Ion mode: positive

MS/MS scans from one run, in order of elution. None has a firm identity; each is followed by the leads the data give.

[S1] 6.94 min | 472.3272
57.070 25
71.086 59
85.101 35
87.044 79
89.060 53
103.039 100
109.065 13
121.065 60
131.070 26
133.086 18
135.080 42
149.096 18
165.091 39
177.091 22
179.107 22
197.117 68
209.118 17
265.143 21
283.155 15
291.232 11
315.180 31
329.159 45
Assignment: Tentatively CCCCCCCCCc1ccc(OCCOCCOCCOCCOCC(=O)O)cc1 or a related isomer (C25H42O7, [M+NH4]+).
Fragment ions: 57.070 = C4H9+ | 71.086 = C5H11+ | 85.101 = C6H13+ | 87.044 = C4H7O2+ | 103.039 = C4H7O3+ | 109.065 = C7H9O+ | 121.065 = C8H9O+ | 131.070 = C6H11O3+ | 135.080 = C9H11O+ | 149.096 = C10H13O+ | 165.091 = C10H13O2+ | 177.091 = C11H13O2+ | 179.107 = C11H15O2+ | 197.117 = C11H17O3+ | 209.118 = C12H17O3+ | 283.155 = C15H23O5+ (loss of C10H23NO2) | 291.232 = C19H31O2+ (loss of C6H15NO5) | 315.180 = C16H27O6+ (loss of C9H19NO) | 329.159 = C16H25O7+ (loss of C9H21N)
Chance of each structure for C25H42O7 [M+NH4]+: 0.11 CCCCCCCCCc1ccc(OCCOCCOCCOCCOCC(=O)O)cc1 | 0.09 CCC(C)CCC(CC)c1ccc(OCCOCCOCCOCCOCC(=O)O)cc1 | 0.05 CCCCCCC(C)(C)c1ccc(OCCOCCOCCOCCOCC(=O)O)cc1 (in silico) | 0.75 none of these

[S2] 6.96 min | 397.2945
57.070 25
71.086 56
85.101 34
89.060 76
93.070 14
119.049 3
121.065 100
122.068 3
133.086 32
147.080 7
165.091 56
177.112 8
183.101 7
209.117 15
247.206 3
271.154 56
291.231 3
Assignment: Tentatively nonoxynol 4, CCCCCCCCCc1ccc(OCCOCCOCCOCCO)cc1 or a related isomer (C23H40O5, [M+H]+).
Fragment ions: 57.070 = C4H9+ | 71.086 = C5H11+ | 85.101 = C6H13+ | 93.070 = C7H9+ | 121.065 = C8H9O+ | 147.080 = C10H11O+ | 165.091 = C10H13O2+ | 183.101 = C10H15O3+ | 209.117 = C12H17O3+ (loss of C11H24O2) | 271.154 = C14H23O5+ (loss of C9H18)
Chance of each structure for C23H40O5 [M+H]+: 0.17 CCCCCCC(C)(C)c1ccc(OCCOCCOCCOCCO)cc1 | 0.15 nonoxynol 4, CCCCCCCCCc1ccc(OCCOCCOCCOCCO)cc1 | 0.68 none of these

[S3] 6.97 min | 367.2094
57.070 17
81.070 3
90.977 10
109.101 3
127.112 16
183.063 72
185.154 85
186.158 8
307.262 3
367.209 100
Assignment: Tentative composition C18H32NaO6+.
Fragment ions: 57.070 = C4H9+ | 127.112 = C8H15O+ | 183.063 = C7H12NaO4+ (loss of C11H20O2) | 185.154 = C11H21O2+ (loss of C7H11NaO4) | 367.209 = precursor

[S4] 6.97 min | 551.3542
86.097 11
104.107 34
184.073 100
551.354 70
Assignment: By mass alone: 104.107 C5H14NO+, 86.097 C5H12N+. Often a marker: 104.107 (choline); isomers are possible.

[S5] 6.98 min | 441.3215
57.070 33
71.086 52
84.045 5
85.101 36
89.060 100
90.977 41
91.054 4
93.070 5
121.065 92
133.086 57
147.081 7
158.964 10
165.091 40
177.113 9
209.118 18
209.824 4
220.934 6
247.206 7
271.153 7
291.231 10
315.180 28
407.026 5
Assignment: Tentatively CCCCCCC(C)(C)c1ccc(OCCOCCOCCOCCOCCO)cc1 or a related isomer (C25H44O6, [M+H]+).
Fragment ions: 57.070 = C4H9+ | 71.086 = C5H11+ | 85.101 = C6H13+ | 91.054 = C7H7+ | 93.070 = C7H9+ | 121.065 = C8H9O+ | 147.081 = C10H11O+ | 165.091 = C10H13O2+ | 209.118 = C12H17O3+ | 247.206 = C17H27O+ (loss of C8H18O5) | 291.231 = C19H31O2+ (loss of C6H14O4) | 315.180 = C16H27O6+ (loss of C9H18)
Chance of each structure for C25H44O6 [M+H]+: 0.18 CCCCCCC(C)(C)c1ccc(OCCOCCOCCOCCOCCO)cc1 | 0.13 CCCCCCCCCc1ccc(OCCOCCOCCOCCOCCO)cc1 | 0.69 none of these

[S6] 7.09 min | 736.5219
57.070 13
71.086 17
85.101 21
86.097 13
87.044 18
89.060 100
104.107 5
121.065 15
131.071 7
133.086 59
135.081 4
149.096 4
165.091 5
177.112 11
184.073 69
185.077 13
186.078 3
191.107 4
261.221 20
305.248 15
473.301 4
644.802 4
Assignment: By mass alone: 133.086 C6H13O3+, 131.071 C6H11O3+, 121.065 C8H9O+, 104.107 C5H14NO+, 89.060 C4H9O2+, 87.044 C4H7O2+, 86.097 C5H12N+, 85.101 C6H13+, 71.086 C5H11+, 57.070 C4H9+. Often a marker: 133.086 (polyethylene glycol unit), 89.060 (polyethylene glycol unit); isomers are possible.

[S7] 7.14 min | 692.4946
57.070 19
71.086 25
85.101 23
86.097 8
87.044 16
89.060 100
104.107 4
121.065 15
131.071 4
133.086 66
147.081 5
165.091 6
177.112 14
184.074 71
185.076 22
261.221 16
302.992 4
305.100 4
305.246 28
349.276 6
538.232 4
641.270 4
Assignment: By mass alone: 133.086 C6H13O3+, 121.065 C8H9O+, 89.060 C4H9O2+, 87.044 C4H7O2+, 86.097 C5H12N+, 85.101 C6H13+, 71.086 C5H11+, 57.070 C4H9+. Often a marker: 133.086 (polyethylene glycol unit), 89.060 (polyethylene glycol unit); isomers are possible.

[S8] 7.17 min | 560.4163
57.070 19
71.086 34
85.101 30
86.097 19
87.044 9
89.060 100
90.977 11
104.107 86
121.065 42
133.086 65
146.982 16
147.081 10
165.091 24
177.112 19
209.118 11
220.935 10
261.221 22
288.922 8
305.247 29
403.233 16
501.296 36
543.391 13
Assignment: Formula candidates: C30H58NO8+ (84% of fragment height). If C30H58NO8+: peaks explained: 543.391 C30H55O8+, 403.233 C20H35O8+, 305.247 C20H33O2+, 261.221 C18H29O+, 209.118 C12H17O3+, 165.091 C10H13O2+, 147.081 C10H11O+, 121.065 C8H9O+, 87.044 C4H7O2+, 85.101 C6H13+, 71.086 C5H11+, 57.070 C4H9+. Precursor loses NH3 to 543.391.

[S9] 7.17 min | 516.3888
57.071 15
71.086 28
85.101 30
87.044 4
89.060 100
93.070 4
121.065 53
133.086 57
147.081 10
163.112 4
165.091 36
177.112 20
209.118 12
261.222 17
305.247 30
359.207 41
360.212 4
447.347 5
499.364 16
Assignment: Tentatively CCCCCCCCCCc1ccc(OCCOCCOCCOCCOCCOCCO)cc1 or a related isomer (C28H50O7, [M+NH4]+).
Fragment ions: 57.071 = C4H9+ | 71.086 = C5H11+ | 85.101 = C6H13+ | 93.070 = C7H9+ | 121.065 = C8H9O+ | 147.081 = C10H11O+ | 163.112 = C11H15O+ | 165.091 = C10H13O2+ | 209.118 = C12H17O3+ | 261.222 = C18H29O+ | 359.207 = C18H31O7+ (loss of C10H23N) | 499.364 = C28H51O7+ (loss of NH3)
Chance of each structure for C28H50O7 [M+NH4]+: 0.30 CCCCCCCCCCc1ccc(OCCOCCOCCOCCOCCOCCO)cc1 | 0.03 CCCCCCCC(C)(C)c1ccc(OCCOCCOCCOCCOCCOCCO)cc1 (in silico) | 0.67 none of these

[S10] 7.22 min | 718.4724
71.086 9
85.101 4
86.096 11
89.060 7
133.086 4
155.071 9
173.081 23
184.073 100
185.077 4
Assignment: By mass alone: 173.081 C8H13O4+, 155.071 C8H11O3+, 89.060 C4H9O2+, 86.096 C5H12N+, 71.086 C5H11+.

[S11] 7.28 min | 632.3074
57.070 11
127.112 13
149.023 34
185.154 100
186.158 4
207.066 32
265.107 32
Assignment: Formula candidates: C33H46NO11+ (84% of fragment height). If C33H46NO11+: fragments: 265.107 C14H17O5+, 207.066 C11H11O4+, 185.154 C11H21O2+, 149.023 C8H5O3+, 127.112 C8H15O+, 57.070 C4H9+.

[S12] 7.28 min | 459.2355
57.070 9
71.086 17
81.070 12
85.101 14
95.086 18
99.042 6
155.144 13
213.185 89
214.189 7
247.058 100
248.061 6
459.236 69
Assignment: Formula candidates: C24H36NaO7+ (89% of fragment height). Top candidate: [M+Na]+ of C24H36O7. If C24H36NaO7+: main product ions: 247.058 C11H12NaO5+, 213.185 C13H25O2+, 155.144 C10H19O+, 99.042 C3H8NaO2+, 95.086 C7H11+, 85.101 C6H13+, 81.070 C6H9+, 71.086 C5H11+, 57.070 C4H9+.

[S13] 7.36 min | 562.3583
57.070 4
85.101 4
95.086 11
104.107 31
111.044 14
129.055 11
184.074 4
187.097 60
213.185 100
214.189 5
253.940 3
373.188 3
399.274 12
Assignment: Formula candidates: C28H52NO10+ (79% of fragment height). If C28H52NO10+: fragments: 399.274 C22H39O6+, 213.185 C13H25O2+, 187.097 C9H15O4+, 129.055 C6H9O3+, 111.044 C6H7O2+, 95.086 C7H11+.

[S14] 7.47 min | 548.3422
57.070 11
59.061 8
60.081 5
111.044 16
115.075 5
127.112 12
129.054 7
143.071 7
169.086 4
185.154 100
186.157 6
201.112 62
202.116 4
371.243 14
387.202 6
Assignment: Formula candidates: C27H50NO10+ (88% of fragment height). Top candidate: [M+NH4]+ of C27H46O10. If C27H50NO10+: assigned ions: 387.202 C19H31O8+, 371.243 C20H35O6+, 201.112 C10H17O4+, 185.154 C11H21O2+, 143.071 C7H11O3+, 129.054 C6H9O3+, 127.112 C8H15O+, 115.075 C6H11O2+, 111.044 C6H7O2+, 57.070 C4H9+.

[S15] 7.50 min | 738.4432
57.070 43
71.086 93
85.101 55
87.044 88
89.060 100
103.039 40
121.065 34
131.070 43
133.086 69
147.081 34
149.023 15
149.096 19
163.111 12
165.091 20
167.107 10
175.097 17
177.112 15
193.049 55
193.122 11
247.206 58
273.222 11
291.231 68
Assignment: Formula candidates: C39H64NO12+ (100% of fragment height). If C39H64NO12+: fragments: 291.231 C19H31O2+, 273.222 C19H29O+, 247.206 C17H27O+, 193.122 C12H17O2+, 193.049 C10H9O4+, 177.112 C8H17O4+, 175.097 C8H15O4+, 167.107 C10H15O2+, 165.091 C10H13O2+, 163.111 C11H15O+, 149.096 C10H13O+, 149.023 C8H5O3+, 147.081 C10H11O+, 133.086 C6H13O3+, 131.070 C6H11O3+, 121.065 C8H9O+, 103.039 C4H7O3+, 89.060 C4H9O2+, 87.044 C4H7O2+, 85.101 C6H13+, 71.086 C5H11+, 57.070 C4H9+.

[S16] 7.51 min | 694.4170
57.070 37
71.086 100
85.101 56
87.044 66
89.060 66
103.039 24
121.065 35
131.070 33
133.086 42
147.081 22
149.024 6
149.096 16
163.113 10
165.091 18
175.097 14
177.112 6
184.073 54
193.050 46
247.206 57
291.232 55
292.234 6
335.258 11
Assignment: Formula candidates: C37H60NO11+ (97% of fragment height). Top candidate: [M+NH4]+ of C37H56O11. If C37H60NO11+: peaks explained: 335.258 C21H35O3+, 291.232 C19H31O2+, 247.206 C17H27O+, 193.050 C10H9O4+, 175.097 C8H15O4+, 165.091 C10H13O2+, 149.096 C10H13O+, 149.024 C8H5O3+, 147.081 C10H11O+, 131.070 C6H11O3+, 121.065 C8H9O+, 103.039 C4H7O3+, 87.044 C4H7O2+, 85.101 C6H13+, 71.086 C5H11+, 57.070 C4H9+.

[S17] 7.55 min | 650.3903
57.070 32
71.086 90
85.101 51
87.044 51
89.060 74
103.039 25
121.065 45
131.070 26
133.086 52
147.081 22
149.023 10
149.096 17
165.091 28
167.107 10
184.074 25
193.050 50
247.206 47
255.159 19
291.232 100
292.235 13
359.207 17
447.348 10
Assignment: Formula candidates: C35H56NO10+ (97% of fragment height). Top candidate: [M+NH4]+ of C35H52O10. If C35H56NO10+: fragments: 447.348 C28H47O4+, 359.207 C18H31O7+, 291.232 C19H31O2+, 255.159 C14H23O4+, 247.206 C17H27O+, 193.050 C10H9O4+, 167.107 C10H15O2+, 165.091 C10H13O2+, 149.096 C10H13O+, 149.023 C8H5O3+, 147.081 C10H11O+, 131.070 C6H11O3+, 121.065 C8H9O+, 103.039 C4H7O3+, 87.044 C4H7O2+, 85.101 C6H13+, 71.086 C5H11+, 57.070 C4H9+.

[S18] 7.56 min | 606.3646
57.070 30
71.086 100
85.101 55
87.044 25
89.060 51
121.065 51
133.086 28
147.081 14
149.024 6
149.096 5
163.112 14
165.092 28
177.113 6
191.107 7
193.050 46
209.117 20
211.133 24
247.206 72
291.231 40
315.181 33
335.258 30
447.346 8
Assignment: Formula candidates: C33H52NO9+ (95% of fragment height). Top candidate: [M+NH4]+ of C33H48O9. If C33H52NO9+: main product ions: 447.346 C28H47O4+, 335.258 C21H35O3+, 315.181 C16H27O6+, 291.231 C19H31O2+, 247.206 C17H27O+, 211.133 C12H19O3+, 209.117 C12H17O3+, 193.050 C10H9O4+, 191.107 C12H15O2+, 165.092 C10H13O2+, 163.112 C11H15O+, 149.096 C10H13O+, 149.024 C8H5O3+, 147.081 C10H11O+, 121.065 C8H9O+, 87.044 C4H7O2+, 85.101 C6H13+, 71.086 C5H11+, 57.070 C4H9+.

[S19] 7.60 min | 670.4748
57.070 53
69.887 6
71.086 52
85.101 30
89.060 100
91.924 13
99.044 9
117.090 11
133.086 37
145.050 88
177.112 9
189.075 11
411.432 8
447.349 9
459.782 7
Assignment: By mass alone: 145.050 C6H9O4+, 133.086 C6H13O3+, 99.044 C5H7O2+, 89.060 C4H9O2+, 85.101 C6H13+, 71.086 C5H11+, 57.070 C4H9+. Often a marker: 133.086 (polyethylene glycol unit), 89.060 (polyethylene glycol unit); isomers are possible.

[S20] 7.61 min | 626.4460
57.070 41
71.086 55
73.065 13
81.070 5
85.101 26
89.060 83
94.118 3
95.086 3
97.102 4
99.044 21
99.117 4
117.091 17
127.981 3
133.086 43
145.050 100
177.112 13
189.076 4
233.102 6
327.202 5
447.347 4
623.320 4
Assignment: By mass alone: 145.050 C6H9O4+, 133.086 C6H13O3+, 117.091 C6H13O2+, 99.044 C5H7O2+, 89.060 C4H9O2+, 85.101 C6H13+, 73.065 C4H9O+, 71.086 C5H11+, 57.070 C4H9+. Often a marker: 133.086 (polyethylene glycol unit), 89.060 (polyethylene glycol unit); isomers are possible.

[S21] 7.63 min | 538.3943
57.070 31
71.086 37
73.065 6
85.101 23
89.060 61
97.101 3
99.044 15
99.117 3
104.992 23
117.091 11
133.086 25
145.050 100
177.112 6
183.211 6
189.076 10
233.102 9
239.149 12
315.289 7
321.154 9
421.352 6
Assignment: By mass alone: 145.050 C6H9O4+, 133.086 C6H13O3+, 117.091 C6H13O2+, 99.044 C5H7O2+, 89.060 C4H9O2+, 85.101 C6H13+, 73.065 C4H9O+, 71.086 C5H11+, 57.070 C4H9+. Often a marker: 133.086 (polyethylene glycol unit), 89.060 (polyethylene glycol unit); isomers are possible.

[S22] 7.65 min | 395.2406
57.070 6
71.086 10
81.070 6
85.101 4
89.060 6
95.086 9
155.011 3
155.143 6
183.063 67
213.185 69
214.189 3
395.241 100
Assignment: Tentative composition C20H36NaO6+.
Fragment ions: 57.070 = C4H9+ | 71.086 = C5H11+ | 81.070 = C6H9+ | 85.101 = C6H13+ | 89.060 = C4H9O2+ | 95.086 = C7H11+ | 155.143 = C10H19O+ | 183.063 = C7H12NaO4+ | 213.185 = C13H25O2+ (loss of C7H11NaO4) | 395.241 = precursor
